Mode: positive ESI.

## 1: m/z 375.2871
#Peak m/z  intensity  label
67.055  3  C5H7+
79.054  3  C6H7+
81.070  6  C6H9+
83.086  2  C6H11+
91.054  4  C7H7+
93.070  4  C7H9+
95.085  3  C7H11+
97.065  2  C6H9O+
105.070  3  C8H9+
107.086  6  C8H11+
109.065  3  C7H9O+
109.101  4  C8H13+
117.070  2  C9H9+
119.085  3  C9H11+
121.065  2  C8H9O+
121.101  4  C9H13+
123.081  2  C8H11O+
131.085  2  C10H11+
133.065  2  C9H9O+
133.101  4  C10H13+
135.117  2  C10H15+
145.101  3  C11H13+
147.117  3  C11H15+
149.096  2  C10H13O+
156.141  2
169.101  2
171.117  2  C13H15+
173.097  2
177.128  2  C12H17O+
180.097  2
329.209  2
334.244  7
343.225  20
357.201  2
357.239  8
375.288  100  precursor
Annotation?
The ion is C22H40NaO3+. Another ion of the same compound would help confirm this. RT 8.1 min.

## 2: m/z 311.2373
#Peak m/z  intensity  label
55.055  12  C4H7+
57.034  7  C3H5O+
57.070  46  C4H9+
67.055  57  C5H7+
69.070  28  C5H9+
71.086  15  C5H11+
79.054  13  C6H7+
81.070  92  C6H9+
83.086  14  C6H11+
91.054  7  C7H7+
93.070  22  C7H9+
95.086  100  C7H11+
97.101  10  C7H13+
99.080  11  C6H11O+
107.086  21  C8H11+
109.101  60  C8H13+
119.086  11  C9H11+
121.101  30  C9H13+
123.117  25  C9H15+
127.112  32  C8H15O+
131.086  8  C10H11+
133.101  10  C10H13+
135.117  28  C10H15+
137.132  11  C10H17+
139.112  17  C9H15O+
145.101  9  C11H13+
147.117  11  C11H15+
149.132  10  C11H17+
153.127  8  C10H17O+
169.122  62
233.226  9
243.211  9  C18H27+ loss of C4H4O
261.221  17  C18H29O+ loss of C4H2
279.232  59
293.226  11  C22H29+ loss of H2O
311.236  26  precursor
What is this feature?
The ion is C22H31O+. This scan alone may not settle the call. RT 8.1 min.

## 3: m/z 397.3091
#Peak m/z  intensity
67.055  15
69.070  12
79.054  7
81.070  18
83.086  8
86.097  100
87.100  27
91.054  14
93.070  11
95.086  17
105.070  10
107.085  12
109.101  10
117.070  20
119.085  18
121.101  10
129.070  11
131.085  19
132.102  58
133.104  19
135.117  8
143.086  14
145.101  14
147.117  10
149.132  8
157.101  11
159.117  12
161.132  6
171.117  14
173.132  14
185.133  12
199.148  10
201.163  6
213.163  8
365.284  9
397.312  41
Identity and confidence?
Low-mass fragments fit 173.132 C13H17+, 171.117 C13H15+, 161.132 C12H17+, 159.117 C12H15+, 157.101 C12H13+, 149.132 C11H17+, 147.117 C11H15+, 145.101 C11H13+, 143.086 C11H11+, 135.117 C10H15+, 132.102 C6H14NO2+, 131.085 C10H11+, 129.070 C10H9+, 121.101 C9H13+, 119.085 C9H11+, 117.070 C9H9+, 109.101 C8H13+, 107.085 C8H11+, 105.070 C8H9+, 95.086 C7H11+, 93.070 C7H9+, 91.054 C7H7+, 86.097 C5H12N+, 83.086 C6H11+, 81.070 C6H9+, 79.054 C6H7+, 69.070 C5H9+, 67.055 C5H7+. Commonly read as 86.097 (leucine or isoleucine immonium), though other structures fit. RT 8.3 min.

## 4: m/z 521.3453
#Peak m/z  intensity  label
57.070  8  C4H9+
71.086  6  C5H11+
85.101  3
95.086  6  C7H11+
109.101  4
193.120  100  C10H18NaO2+
237.110  25  C11H18NaO4+
285.242  18  C17H33O3+
521.344  51  precursor
What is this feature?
Ion formula probably C28H50NaO7+. Another ion of the same compound would help confirm this. RT 8.1 min.

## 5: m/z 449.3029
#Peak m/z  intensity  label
57.070  3
98.984  40  H4O4P+
155.010  93  C3H8O5P+
183.042  100  C5H12O5P+
Annotation?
A weak lead: LPA O-20:2, C23H45O6P, [M+H]+. This scan alone may not settle the call. RT 8.1 min.

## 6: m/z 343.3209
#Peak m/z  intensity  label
55.055  31  C4H7+
57.034  78  C3H5O+
57.070  67  C4H9+
67.055  28  C5H7+
69.070  100  C5H9+
71.086  46  C5H11+
75.044  87  C3H7O2+
81.070  37  C6H9+
83.086  90  C6H11+
85.101  33  C6H13+
91.054  25  C7H7+
93.055  26  C3H9O3+
93.070  26  C7H9+
95.086  27  C7H11+
97.101  95  C7H13+
105.070  25  C8H9+
107.086  16  C8H11+
109.065  14  C7H9O+
109.101  19  C8H13+
111.117  48  C8H15+
117.070  44
119.086  26  C9H11+
121.101  15  C9H13+
129.070  21
131.085  53
133.101  22  C10H13+
143.085  14
145.101  43
147.117  17  C11H15+
157.102  17
159.117  36
171.117  19
173.133  31
185.132  19
187.148  16
311.237  17
Identity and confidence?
Probably MG O-18:1, C21H42O3, as [M+H]+. RT 8.4 min.

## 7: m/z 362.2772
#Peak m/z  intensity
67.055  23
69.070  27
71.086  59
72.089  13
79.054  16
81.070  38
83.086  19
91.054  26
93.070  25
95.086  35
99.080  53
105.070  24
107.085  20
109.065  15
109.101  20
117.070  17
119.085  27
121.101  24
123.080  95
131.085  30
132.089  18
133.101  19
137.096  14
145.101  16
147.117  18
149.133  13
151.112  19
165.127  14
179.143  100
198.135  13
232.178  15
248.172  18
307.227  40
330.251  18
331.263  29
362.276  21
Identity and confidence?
Ion formula probably C23H37O3+. The selected precursor is its M+1 isotope peak. RT 8.1 min.

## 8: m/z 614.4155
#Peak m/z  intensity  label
86.097  17  C5H12N+
104.107  100  C5H14NO+
146.982  16  C2H5NaO4P+
409.367  3
555.342  18  C28H53NaO7P+ loss of C3H9N
614.416  3  precursor
What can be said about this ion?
A weak lead: LPC 23:1, C31H62NO7P, [M+Na]+. RT 8.2 min.

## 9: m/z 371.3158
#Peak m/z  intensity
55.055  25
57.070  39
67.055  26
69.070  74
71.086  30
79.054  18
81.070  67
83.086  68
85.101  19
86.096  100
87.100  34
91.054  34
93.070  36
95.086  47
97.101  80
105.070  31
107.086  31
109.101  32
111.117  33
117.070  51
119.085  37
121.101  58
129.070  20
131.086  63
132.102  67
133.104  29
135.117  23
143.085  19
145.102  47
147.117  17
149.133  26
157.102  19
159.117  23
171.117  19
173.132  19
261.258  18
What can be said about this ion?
Low-mass fragments fit 171.117 C13H15+, 159.117 C12H15+, 149.133 C11H17+, 147.117 C11H15+, 145.102 C11H13+, 143.085 C11H11+, 135.117 C10H15+, 132.102 C6H14NO2+, 131.086 C10H11+, 129.070 C10H9+, 121.101 C9H13+, 119.085 C9H11+, 117.070 C9H9+, 111.117 C8H15+, 109.101 C8H13+, 107.086 C8H11+, 105.070 C8H9+, 97.101 C7H13+, 95.086 C7H11+, 93.070 C7H9+, 91.054 C7H7+, 86.096 C5H12N+, 85.101 C6H13+, 83.086 C6H11+, 81.070 C6H9+, 79.054 C6H7+, 71.086 C5H11+, 69.070 C5H9+, 67.055 C5H7+, 57.070 C4H9+, 55.055 C4H7+. Commonly read as 91.054 (benzyl or tropylium), 86.096 (leucine or isoleucine immonium), though other structures fit. RT 8.2 min.

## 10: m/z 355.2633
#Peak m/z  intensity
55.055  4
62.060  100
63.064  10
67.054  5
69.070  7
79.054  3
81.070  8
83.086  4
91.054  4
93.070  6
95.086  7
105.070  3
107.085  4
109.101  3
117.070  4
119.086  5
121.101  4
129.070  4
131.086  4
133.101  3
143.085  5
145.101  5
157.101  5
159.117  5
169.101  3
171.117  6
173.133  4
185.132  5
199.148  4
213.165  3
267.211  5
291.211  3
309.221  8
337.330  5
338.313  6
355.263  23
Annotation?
The ion is C24H35O2+. This scan alone may not settle the call. Much of the strong signal is not assigned to this ion. RT 8.2 min.

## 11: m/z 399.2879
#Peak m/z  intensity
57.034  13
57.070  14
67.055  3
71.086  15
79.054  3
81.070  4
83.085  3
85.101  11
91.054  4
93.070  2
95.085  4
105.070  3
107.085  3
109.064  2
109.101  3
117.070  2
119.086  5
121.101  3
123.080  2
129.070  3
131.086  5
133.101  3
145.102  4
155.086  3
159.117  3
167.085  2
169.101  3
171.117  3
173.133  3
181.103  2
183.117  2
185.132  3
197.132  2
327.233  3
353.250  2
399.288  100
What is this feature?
Low-mass fragments fit 173.133 C13H17+, 171.117 C13H15+, 169.101 C13H13+, 159.117 C12H15+, 133.101 C10H13+, 131.086 C10H11+, 129.070 C10H9+, 123.080 C8H11O+, 121.101 C9H13+, 119.086 C9H11+, 109.101 C8H13+, 109.064 C7H9O+, 107.085 C8H11+, 105.070 C8H9+, 95.085 C7H11+, 93.070 C7H9+, 91.054 C7H7+, 85.101 C6H13+, 83.085 C6H11+, 81.070 C6H9+, 79.054 C6H7+, 71.086 C5H11+, 67.055 C5H7+, 57.070 C4H9+, 57.034 C3H5O+. Commonly read as 91.054 (benzyl or tropylium), though other structures fit. Formula candidates: C24H40NaO3+ (92% of fragment height). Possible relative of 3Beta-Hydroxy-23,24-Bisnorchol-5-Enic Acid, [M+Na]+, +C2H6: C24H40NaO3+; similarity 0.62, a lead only. RT 8.2 min.

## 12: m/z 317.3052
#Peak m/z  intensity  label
55.055  12  C4H7+
57.034  100  C3H5O+
57.070  56  C4H9+
67.055  20  C5H7+
69.070  18  C5H9+
71.086  57  C5H11+
75.044  89  C3H7O2+
81.070  24  C6H9+
85.101  32  C6H13+
91.054  27
93.055  61  C3H9O3+
93.070  15  C7H9+
95.085  29  C7H11+
105.070  30
107.085  17  C8H11+
109.101  29  C8H13+
117.070  12
119.085  33
121.101  16  C9H13+
129.070  17
131.085  25
133.101  23
135.117  13  C10H15+
145.101  25
147.117  16
159.117  17
161.133  16
171.117  11
173.133  15
175.148  10
183.117  15
187.112  17
187.148  11
201.127  10
243.211  16
285.220  16
Identity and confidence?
Probably MG O-16:0, C19H40O3, as [M+H]+. This scan alone may not settle the call. RT 8.2 min.

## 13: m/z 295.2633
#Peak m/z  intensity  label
55.055  20  C4H7+
57.070  26  C4H9+
67.055  33  C5H7+
69.070  58  C5H9+
71.086  18  C5H11+
79.054  13  C6H7+
81.070  73  C6H9+
83.086  59  C6H11+
91.054  15  C7H7+
93.070  25  C7H9+
95.086  75  C7H11+
97.065  12  C6H9O+
97.101  57  C7H13+
105.070  26  C8H9+
107.086  23  C8H11+
109.101  55  C8H13+
111.117  23  C8H15+
119.086  30  C9H11+
121.101  36  C9H13+
123.117  30  C9H15+
133.101  40  C10H13+
135.117  32  C10H15+
137.096  11  C9H13O+
137.132  13  C10H17+
147.117  33  C11H15+
149.133  31  C11H17+
151.112  13  C10H15O+
151.148  12  C11H19+
161.133  29  C12H17+
163.148  20  C12H19+
175.148  20
179.179  9  C13H23+
189.163  21
221.227  21  C16H29+ loss of C3H6O2
245.226  100  C18H29+ loss of CH6O2
263.237  65  C18H31O+ loss of CH4O
What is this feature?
A weak lead: FA 18:1;O methyl ester, C19H36O3, [M+H-H2O]+. RT 8.3 min.

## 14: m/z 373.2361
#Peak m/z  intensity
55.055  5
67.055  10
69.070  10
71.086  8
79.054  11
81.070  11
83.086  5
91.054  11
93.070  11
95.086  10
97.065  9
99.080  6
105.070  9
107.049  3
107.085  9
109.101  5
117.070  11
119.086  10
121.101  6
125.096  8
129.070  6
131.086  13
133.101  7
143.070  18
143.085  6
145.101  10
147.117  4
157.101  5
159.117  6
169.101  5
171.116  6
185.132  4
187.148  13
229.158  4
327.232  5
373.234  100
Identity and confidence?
Precursor loses CH2O2 to 327.232. Formula candidates: C23H33O4+ (100% of fragment height). Under C23H33O4+: main product ions: 327.232 C22H31O2+, 229.158 C16H21O+, 187.148 C14H19+, 185.132 C14H17+, 171.116 C13H15+, 169.101 C13H13+, 159.117 C12H15+, 157.101 C12H13+, 147.117 C11H15+, 145.101 C11H13+, 143.085 C11H11+, 143.070 C7H11O3+, 133.101 C10H13+, 131.086 C10H11+, 129.070 C10H9+, 125.096 C8H13O+, 121.101 C9H13+, 119.086 C9H11+, 117.070 C9H9+, 109.101 C8H13+, 107.085 C8H11+, 107.049 C7H7O+, 105.070 C8H9+, 99.080 C6H11O+, 97.065 C6H9O+, 95.086 C7H11+, 93.070 C7H9+, 91.054 C7H7+, 83.086 C6H11+, 81.070 C6H9+, 79.054 C6H7+, 71.086 C5H11+, 69.070 C5H9+, 67.055 C5H7+, 55.055 C4H7+. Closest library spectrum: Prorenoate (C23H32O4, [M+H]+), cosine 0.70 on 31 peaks; too weak to name it. RT 8.1 min.

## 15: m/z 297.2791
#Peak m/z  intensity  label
55.055  36  C4H7+
57.070  69  C4H9+
67.054  34  C5H7+
69.070  100  C5H9+
71.086  44  C5H11+
79.054  18  C6H7+
81.070  78  C6H9+
83.049  10  C5H7O+
83.086  87  C6H11+
85.101  24  C6H13+
93.070  51  C7H9+
95.086  84  C7H11+
97.065  32  C6H9O+
97.101  81  C7H13+
107.086  44  C8H11+
109.101  49  C8H13+
111.080  25  C7H11O+
111.117  45  C8H15+
121.101  82  C9H13+
123.117  27  C9H15+
125.096  19  C8H13O+
125.132  10  C9H17+
135.117  77  C10H15+
137.132  8  C10H17+
139.112  20  C9H15O+
149.132  56  C11H17+
151.148  9  C11H19+
153.128  11  C10H17O+
163.148  30  C12H19+
167.143  10  C11H19O+
177.164  19
191.180  21
205.195  10
247.242  69  C18H31+ loss of CH6O2
265.252  51  C18H33O+ loss of CH4O
297.280  8  precursor
Annotation?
A weak lead: FA 18:1 methyl ester, C19H36O2, [M+H]+. RT 8.0 min.

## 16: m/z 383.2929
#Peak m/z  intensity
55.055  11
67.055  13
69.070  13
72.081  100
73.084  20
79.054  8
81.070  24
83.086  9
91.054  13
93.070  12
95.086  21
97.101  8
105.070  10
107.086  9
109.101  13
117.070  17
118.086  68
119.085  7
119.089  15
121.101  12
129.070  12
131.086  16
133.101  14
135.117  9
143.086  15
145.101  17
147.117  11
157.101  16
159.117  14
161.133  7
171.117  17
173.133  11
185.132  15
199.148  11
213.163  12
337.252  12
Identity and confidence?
Precursor loses C2H6O to 337.252. Low-mass fragments fit 173.133 C13H17+, 171.117 C13H15+, 159.117 C12H15+, 157.101 C12H13+, 147.117 C11H15+, 145.101 C11H13+, 143.086 C11H11+, 135.117 C10H15+, 133.101 C10H13+, 131.086 C10H11+, 129.070 C10H9+, 121.101 C9H13+, 119.085 C9H11+, 118.086 C5H12NO2+, 117.070 C9H9+, 109.101 C8H13+, 107.086 C8H11+, 105.070 C8H9+, 97.101 C7H13+, 95.086 C7H11+, 93.070 C7H9+, 91.054 C7H7+, 83.086 C6H11+, 81.070 C6H9+, 79.054 C6H7+, 72.081 C4H10N+, 69.070 C5H9+, 67.055 C5H7+, 55.055 C4H7+. RT 8.1 min.

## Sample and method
Source given for the study: environmental samples
Acquired on: Q Exactive
Preparation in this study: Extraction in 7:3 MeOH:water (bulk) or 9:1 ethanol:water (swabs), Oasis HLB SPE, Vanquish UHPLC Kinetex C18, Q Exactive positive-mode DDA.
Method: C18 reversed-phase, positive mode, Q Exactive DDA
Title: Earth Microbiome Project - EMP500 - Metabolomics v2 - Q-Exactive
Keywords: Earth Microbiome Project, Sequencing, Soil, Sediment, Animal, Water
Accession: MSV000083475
